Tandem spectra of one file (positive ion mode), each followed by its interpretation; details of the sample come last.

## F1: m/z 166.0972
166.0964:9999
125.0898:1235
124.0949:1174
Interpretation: Composition C8H12N3O+; not identified further. A better scan would help confirm this. Elutes at 584 s.

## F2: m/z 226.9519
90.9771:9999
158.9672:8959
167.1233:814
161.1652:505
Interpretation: Likely salt cluster ion: C3HO4F3Na3+. A better scan would help confirm this. Elutes at 595 s.

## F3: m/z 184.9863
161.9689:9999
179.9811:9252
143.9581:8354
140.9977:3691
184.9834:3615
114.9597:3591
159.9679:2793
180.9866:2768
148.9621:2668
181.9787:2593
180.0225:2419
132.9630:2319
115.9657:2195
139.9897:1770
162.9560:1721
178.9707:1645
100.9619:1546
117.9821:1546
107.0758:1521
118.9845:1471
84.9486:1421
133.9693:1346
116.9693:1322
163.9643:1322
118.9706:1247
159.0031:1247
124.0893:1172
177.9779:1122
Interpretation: Likely inorganic or metal-containing ion. A better scan would help confirm this. Elutes at 599 s.

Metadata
Organism: Staphylococcus aureus
Acquired on: maXis
Study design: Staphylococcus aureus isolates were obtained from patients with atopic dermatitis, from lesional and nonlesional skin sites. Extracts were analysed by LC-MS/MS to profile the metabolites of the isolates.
Clinical group: atopic dermatitis
Material: bacterial isolate extract
Extract: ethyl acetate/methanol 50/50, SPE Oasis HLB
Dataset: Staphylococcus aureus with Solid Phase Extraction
